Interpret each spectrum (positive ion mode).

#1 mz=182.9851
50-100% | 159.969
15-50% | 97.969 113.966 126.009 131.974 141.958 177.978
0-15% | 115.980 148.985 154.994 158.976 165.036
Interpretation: Likely inorganic or metal-containing ion. Retention 0.7 min.

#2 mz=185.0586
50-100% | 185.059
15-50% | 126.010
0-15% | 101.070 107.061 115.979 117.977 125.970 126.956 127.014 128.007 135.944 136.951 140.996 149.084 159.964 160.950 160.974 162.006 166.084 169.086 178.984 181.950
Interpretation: Ion formula probably C7H10ClN4+. Retention 0.7 min.
Ranked candidates for C7H9ClN4 [M+H]+: 2-[(6-chloro-3-pyridinyl)methyl]guanidine, NC(N)=NCc1ccc(Cl)nc1, p=0.12; none of these, p=0.88
Peaks: 107.061 C6H7N2+ (CH3ClN2 lost); 126.010 C6H5ClN+ (CH5N3 lost); 140.996 C4H2ClN4+ (C3H8 lost); 185.059 precursor

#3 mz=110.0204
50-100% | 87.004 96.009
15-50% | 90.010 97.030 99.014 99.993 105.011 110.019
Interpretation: Probably not a sample metabolite as such: magnesium adduct ion, MgC2H4N3O+. This scan alone may not settle the call. Retention 0.7 min.

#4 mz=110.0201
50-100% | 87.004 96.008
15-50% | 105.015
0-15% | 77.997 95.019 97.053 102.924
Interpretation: Probably not a sample metabolite as such: magnesium adduct ion, MgC2H7O2Na+. This scan alone may not settle the call. Retention 0.8 min.

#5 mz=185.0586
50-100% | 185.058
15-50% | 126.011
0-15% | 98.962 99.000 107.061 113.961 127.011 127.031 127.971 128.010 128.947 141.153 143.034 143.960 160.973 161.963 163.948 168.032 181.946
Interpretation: Precursor loses NH3 to 168.032. Tentative formulas, best first: C12H9O2+ (19% of fragment height); C7H10ClN4+ (37% of fragment height). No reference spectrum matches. Retention 0.8 min.

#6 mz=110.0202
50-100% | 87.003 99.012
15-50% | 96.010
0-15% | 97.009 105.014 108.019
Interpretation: Probably not a sample metabolite as such: magnesium adduct ion, MgC2H7O2Na+. This scan alone may not settle the call. Retention 0.8 min.

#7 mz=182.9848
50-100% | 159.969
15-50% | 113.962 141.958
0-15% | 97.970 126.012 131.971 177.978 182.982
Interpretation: Likely inorganic or metal-containing ion. Retention 0.8 min.

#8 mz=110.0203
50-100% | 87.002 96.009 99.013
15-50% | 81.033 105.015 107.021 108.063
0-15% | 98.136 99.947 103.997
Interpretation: Probably not a sample metabolite as such: magnesium adduct ion, MgC2H7O2Na+. This scan alone may not settle the call. Retention 0.8 min.

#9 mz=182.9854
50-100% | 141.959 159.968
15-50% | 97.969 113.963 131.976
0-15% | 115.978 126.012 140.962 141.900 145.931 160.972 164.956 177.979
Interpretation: Likely inorganic or metal-containing ion. Retention 0.9 min.

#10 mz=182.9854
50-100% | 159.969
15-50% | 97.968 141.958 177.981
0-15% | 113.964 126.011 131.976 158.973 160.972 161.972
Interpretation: Likely inorganic or metal-containing ion. Retention 0.9 min.

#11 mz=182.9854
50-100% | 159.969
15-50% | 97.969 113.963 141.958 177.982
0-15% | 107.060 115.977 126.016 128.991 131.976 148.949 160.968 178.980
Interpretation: Likely inorganic or metal-containing ion. Retention 0.9 min.

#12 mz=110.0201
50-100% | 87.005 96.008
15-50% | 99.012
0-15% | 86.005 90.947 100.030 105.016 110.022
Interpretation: Probably not a sample metabolite as such: magnesium adduct ion, MgC2H7O2Na+. This scan alone may not settle the call. Retention 0.9 min.

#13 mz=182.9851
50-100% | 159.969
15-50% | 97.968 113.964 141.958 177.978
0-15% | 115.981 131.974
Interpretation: Likely inorganic or metal-containing ion. Retention 0.9 min.

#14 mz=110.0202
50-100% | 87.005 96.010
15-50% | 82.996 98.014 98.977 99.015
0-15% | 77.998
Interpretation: Probably not a sample metabolite as such: magnesium adduct ion, MgC2H7O2Na+. This scan alone may not settle the call. Retention 0.9 min.

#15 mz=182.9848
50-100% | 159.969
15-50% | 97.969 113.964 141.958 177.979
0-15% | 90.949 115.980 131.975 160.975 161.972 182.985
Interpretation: Likely inorganic or metal-containing ion. Retention 0.9 min.

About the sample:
Organism or sample type: Citrus sinensis
Acquired on: maXis 4G
Preparation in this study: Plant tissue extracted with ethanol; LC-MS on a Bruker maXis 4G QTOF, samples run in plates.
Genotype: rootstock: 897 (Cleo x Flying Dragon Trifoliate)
Hlb disease rating: 1
Health: Non-Survivor
Strain: Ruby Red
Material: Roots
Project: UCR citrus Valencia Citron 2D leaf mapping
